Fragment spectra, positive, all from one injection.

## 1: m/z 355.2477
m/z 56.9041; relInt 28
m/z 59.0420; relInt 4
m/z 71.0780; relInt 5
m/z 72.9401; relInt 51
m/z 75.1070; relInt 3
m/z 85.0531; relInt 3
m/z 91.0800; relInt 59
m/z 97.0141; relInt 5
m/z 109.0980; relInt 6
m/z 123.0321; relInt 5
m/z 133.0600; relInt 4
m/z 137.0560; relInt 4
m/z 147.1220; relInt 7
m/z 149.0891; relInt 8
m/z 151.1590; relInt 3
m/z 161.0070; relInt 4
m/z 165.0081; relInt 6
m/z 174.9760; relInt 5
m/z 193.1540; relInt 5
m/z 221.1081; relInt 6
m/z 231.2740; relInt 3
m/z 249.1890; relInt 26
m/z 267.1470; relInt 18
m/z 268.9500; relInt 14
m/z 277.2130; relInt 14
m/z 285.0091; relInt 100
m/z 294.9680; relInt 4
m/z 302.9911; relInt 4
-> Likely siloxane background ion. A better scan would help confirm this. Confidence 0.93. RT = 2725 s

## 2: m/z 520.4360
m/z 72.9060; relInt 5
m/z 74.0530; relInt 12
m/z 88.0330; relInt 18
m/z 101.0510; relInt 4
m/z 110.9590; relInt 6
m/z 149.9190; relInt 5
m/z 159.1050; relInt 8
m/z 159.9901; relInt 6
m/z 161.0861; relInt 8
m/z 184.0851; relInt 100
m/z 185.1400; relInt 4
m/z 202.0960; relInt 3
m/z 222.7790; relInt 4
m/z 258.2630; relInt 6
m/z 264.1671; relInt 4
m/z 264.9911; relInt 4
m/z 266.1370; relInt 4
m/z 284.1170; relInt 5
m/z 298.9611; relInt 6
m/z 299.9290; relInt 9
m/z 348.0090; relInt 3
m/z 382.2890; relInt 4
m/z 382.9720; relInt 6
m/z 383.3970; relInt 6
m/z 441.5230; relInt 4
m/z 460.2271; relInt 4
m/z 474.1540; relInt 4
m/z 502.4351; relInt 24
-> Ion formula probably C32H58NO4+. A better scan would help confirm this. Much of the strong signal is not assigned to this ion. RT = 2724 s

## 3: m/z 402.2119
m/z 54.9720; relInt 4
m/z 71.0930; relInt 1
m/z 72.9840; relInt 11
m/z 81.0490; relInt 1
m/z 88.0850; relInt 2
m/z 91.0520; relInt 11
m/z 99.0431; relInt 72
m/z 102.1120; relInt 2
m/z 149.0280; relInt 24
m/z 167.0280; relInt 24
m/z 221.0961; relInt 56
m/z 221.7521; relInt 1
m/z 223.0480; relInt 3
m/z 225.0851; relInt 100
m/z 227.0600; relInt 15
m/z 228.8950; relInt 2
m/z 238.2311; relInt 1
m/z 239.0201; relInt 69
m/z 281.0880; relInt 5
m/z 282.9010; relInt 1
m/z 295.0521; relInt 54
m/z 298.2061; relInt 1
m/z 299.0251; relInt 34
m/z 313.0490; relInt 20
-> Likely siloxane background ion. A better scan would help confirm this. Confidence 0.93. RT = 2725 s

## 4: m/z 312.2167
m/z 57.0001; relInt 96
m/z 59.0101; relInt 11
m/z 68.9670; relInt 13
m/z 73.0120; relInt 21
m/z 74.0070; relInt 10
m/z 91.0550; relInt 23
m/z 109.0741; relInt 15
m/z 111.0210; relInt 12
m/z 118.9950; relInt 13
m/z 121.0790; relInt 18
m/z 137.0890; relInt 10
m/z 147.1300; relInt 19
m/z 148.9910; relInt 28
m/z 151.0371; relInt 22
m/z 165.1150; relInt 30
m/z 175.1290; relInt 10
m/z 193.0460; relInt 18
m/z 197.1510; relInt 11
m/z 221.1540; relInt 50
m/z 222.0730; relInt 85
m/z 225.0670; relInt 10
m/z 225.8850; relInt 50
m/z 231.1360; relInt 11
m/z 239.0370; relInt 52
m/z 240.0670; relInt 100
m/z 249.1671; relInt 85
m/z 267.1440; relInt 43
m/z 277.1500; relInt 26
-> Ion formula probably C17H30NO4+. Much of the strong signal is not assigned to this ion. RT = 2725 s

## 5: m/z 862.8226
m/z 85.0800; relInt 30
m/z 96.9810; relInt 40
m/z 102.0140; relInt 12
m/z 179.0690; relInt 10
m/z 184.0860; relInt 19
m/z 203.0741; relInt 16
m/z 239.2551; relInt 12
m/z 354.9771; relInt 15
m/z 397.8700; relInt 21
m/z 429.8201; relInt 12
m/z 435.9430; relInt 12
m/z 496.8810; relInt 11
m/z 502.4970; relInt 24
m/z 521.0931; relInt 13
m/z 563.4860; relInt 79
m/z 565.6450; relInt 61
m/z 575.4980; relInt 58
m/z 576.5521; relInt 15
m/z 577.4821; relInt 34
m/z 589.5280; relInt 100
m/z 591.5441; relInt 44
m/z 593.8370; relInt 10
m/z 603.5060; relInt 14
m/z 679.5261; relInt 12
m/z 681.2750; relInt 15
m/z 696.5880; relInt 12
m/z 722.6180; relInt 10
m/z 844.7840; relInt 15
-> Ion formula probably C55H108NO5+. A better scan would help confirm this. Much of the strong signal is not assigned to this ion. RT = 2724 s

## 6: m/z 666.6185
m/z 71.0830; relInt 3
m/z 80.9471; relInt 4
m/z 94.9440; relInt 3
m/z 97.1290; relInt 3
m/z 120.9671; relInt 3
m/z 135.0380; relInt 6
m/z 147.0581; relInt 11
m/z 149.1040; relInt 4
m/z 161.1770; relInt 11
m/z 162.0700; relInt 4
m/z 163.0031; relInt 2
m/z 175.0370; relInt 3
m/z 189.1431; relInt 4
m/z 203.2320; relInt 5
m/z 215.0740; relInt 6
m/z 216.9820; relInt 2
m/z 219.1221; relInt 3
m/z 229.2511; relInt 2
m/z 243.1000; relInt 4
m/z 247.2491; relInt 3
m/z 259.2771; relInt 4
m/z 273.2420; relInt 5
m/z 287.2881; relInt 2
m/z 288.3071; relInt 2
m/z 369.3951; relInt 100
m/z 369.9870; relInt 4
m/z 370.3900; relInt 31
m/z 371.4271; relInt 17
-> The ion is C45H80NO2+. A better scan would help confirm this. Confidence 0.95. RT = 2723 s

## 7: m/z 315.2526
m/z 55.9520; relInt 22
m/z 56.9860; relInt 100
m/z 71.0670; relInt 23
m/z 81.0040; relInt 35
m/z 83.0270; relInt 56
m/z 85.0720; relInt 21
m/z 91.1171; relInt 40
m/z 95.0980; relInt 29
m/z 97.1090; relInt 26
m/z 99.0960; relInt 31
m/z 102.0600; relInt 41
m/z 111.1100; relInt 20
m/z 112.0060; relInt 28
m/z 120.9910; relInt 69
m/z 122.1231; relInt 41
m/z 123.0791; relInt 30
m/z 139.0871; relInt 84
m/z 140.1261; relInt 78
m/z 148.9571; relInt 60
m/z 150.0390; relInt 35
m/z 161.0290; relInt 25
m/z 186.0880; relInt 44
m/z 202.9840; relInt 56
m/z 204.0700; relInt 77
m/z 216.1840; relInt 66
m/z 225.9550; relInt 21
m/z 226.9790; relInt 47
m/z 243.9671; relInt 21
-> The ion is C18H35O4+. A better scan would help confirm this. Much of the strong signal is not assigned to this ion. RT = 2724 s

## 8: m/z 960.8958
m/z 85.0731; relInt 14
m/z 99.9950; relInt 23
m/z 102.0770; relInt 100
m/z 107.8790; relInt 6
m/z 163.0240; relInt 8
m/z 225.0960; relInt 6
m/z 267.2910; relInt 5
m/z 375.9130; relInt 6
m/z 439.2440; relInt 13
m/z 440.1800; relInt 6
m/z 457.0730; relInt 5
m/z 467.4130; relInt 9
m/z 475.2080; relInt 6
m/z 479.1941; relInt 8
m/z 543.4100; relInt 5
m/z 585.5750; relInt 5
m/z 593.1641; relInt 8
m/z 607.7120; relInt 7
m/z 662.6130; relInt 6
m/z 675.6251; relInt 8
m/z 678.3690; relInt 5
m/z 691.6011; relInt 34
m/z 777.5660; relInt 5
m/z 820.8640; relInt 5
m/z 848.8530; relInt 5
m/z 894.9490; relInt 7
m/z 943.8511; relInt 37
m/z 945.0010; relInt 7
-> Ion formula probably C61H118NO6+. RT = 2724 s

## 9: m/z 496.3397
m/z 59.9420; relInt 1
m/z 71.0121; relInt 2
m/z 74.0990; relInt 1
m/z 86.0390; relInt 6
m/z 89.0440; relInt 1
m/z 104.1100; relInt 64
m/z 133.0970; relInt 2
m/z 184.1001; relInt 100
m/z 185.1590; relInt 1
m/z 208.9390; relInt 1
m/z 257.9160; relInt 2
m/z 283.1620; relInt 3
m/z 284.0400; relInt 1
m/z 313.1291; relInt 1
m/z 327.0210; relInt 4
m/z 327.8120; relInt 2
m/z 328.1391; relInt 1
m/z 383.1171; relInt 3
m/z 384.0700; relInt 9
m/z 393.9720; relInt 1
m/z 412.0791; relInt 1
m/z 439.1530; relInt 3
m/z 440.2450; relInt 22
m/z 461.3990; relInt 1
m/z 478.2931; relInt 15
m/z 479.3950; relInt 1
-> Ion formula probably C24H51NO7P+. RT = 2725 s

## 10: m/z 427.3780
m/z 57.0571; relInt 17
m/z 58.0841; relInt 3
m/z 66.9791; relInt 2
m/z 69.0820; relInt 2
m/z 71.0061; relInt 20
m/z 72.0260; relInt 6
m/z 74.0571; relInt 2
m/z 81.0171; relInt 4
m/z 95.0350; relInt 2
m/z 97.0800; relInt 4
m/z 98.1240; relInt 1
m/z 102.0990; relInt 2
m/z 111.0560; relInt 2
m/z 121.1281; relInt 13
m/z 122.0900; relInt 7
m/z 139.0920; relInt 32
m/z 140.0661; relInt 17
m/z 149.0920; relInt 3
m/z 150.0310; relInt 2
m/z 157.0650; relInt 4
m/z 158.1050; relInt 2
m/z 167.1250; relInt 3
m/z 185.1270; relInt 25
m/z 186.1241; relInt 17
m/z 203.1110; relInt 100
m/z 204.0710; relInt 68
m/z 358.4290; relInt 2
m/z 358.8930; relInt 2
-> The ion is C26H51O4+. A better scan would help confirm this. Much of the strong signal is not assigned to this ion. RT = 2725 s

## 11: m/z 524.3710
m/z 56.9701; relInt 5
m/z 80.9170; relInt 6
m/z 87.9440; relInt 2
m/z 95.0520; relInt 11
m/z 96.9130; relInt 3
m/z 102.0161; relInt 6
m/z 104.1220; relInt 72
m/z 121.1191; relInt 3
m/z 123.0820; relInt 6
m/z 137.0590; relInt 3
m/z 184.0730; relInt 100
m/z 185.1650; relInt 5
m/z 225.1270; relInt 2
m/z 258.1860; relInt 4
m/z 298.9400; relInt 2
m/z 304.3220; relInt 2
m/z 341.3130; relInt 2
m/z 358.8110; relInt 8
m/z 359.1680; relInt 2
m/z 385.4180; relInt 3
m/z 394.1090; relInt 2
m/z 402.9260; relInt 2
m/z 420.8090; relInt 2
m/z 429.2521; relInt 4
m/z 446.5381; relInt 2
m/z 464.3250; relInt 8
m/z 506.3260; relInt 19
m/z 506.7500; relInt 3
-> The ion is C26H55NO7P+. RT = 2723 s

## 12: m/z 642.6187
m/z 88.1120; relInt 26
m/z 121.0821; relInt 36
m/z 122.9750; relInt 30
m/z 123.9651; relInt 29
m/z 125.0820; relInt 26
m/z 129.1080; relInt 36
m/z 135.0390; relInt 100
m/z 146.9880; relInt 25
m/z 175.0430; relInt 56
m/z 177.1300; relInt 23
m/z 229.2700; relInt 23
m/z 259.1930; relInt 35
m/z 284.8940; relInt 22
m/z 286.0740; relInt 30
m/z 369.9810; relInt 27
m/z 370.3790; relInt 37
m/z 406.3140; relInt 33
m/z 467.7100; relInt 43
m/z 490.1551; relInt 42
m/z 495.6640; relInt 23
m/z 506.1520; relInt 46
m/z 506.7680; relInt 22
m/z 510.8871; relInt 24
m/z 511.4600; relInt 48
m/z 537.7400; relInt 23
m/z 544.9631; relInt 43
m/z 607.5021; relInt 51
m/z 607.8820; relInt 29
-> No annotation. RT = 2723 s

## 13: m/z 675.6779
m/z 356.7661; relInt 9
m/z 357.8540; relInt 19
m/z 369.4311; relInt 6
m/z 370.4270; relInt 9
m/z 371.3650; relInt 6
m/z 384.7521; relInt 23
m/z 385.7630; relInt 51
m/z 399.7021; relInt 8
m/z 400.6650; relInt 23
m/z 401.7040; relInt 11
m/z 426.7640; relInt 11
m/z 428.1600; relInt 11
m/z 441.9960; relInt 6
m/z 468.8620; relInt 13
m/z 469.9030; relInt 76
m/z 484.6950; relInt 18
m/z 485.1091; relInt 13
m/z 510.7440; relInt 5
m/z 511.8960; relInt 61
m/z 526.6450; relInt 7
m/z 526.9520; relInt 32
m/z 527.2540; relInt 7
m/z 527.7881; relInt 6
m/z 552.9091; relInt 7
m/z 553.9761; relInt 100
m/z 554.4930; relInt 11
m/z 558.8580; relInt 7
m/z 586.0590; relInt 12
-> Likely inorganic or metal-containing ion. Confidence 0.65. RT = 2725 s

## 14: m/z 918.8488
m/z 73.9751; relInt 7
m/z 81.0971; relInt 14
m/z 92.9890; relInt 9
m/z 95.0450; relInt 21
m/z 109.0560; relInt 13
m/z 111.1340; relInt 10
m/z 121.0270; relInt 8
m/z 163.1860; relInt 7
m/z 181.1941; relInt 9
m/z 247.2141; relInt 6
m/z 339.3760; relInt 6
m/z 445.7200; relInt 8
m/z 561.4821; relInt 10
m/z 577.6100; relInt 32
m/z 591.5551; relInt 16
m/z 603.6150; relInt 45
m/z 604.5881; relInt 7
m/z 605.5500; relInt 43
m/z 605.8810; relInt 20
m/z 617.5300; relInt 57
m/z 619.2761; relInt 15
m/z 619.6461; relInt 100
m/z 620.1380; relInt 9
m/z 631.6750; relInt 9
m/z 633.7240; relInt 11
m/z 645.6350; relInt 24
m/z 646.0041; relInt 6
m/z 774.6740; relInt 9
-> Ion formula probably C58H112NO6+. RT = 2725 s

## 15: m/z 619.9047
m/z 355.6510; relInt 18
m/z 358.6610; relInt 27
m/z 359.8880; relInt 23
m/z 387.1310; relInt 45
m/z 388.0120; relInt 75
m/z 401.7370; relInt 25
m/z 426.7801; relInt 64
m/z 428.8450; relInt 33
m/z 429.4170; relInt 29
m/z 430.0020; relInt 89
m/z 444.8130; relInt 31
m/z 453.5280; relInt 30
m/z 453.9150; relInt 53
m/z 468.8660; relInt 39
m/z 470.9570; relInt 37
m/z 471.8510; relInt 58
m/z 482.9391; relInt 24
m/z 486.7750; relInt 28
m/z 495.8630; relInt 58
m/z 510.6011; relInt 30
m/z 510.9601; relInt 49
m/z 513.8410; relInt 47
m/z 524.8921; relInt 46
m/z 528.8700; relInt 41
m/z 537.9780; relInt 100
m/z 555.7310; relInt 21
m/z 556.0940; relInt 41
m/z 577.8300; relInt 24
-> Likely inorganic or metal-containing ion. Confidence 0.65. RT = 2722 s

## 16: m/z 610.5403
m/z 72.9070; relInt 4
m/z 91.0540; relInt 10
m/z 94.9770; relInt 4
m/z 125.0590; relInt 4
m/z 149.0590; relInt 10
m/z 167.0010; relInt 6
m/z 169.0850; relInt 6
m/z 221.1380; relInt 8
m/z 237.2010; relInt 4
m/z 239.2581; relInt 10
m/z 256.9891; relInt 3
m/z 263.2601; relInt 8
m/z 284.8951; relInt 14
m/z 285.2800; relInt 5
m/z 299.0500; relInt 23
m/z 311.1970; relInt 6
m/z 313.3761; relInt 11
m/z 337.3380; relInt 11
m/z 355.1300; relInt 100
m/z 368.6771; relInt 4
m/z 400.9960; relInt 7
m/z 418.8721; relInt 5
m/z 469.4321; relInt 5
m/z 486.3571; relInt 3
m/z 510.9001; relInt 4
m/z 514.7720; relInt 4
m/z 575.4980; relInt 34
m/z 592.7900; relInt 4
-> Ion formula probably C37H72NO5+. RT = 2725 s

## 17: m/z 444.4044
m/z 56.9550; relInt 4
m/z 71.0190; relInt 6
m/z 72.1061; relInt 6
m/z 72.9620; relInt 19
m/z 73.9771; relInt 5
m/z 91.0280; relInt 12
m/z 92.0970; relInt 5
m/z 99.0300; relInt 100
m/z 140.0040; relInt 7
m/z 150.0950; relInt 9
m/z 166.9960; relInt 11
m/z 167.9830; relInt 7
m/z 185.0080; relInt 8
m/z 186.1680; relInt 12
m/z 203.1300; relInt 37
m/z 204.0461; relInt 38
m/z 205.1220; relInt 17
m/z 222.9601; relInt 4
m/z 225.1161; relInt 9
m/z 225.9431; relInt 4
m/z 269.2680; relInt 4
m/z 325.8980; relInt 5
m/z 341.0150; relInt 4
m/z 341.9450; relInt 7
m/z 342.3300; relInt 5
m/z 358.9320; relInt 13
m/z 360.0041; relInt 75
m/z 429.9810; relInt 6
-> Ion formula probably C26H54NO4+. RT = 2723 s

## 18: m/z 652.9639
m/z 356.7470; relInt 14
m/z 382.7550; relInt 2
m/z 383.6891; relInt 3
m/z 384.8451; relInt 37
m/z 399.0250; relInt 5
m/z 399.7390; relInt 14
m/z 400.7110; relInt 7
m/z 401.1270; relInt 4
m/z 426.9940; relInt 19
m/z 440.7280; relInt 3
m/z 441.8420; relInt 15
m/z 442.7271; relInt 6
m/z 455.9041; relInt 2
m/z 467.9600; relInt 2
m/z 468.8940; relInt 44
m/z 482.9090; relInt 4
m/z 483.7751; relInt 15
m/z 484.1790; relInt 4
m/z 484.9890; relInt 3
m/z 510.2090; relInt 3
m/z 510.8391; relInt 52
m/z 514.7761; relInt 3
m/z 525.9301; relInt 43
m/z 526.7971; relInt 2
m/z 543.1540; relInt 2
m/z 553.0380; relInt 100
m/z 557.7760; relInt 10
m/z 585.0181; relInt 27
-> Likely inorganic or metal-containing ion. Confidence 0.65. RT = 2725 s

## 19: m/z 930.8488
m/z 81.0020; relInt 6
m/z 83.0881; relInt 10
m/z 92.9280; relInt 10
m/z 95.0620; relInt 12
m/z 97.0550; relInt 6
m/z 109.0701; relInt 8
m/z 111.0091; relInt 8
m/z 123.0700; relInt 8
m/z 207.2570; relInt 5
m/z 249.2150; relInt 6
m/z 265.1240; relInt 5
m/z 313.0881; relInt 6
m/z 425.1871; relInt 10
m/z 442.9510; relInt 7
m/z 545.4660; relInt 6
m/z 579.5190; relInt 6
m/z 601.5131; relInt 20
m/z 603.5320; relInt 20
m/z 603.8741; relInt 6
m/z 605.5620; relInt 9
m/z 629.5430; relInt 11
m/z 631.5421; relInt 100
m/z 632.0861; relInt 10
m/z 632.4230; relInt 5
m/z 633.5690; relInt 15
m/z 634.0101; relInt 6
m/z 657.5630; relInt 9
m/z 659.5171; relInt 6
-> The ion is C59H112NO6+. Much of the strong signal is not assigned to this ion. RT = 2725 s

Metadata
Sample origin: Homo sapiens
MS platform: Orbitrap Eclipse
Method: MS/MS in quadrupole linear ion trap
Material: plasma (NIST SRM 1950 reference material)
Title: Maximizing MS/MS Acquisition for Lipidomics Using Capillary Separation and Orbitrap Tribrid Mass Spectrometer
Tags: lipidomics, nanoLC, tribrid instrument
Accession: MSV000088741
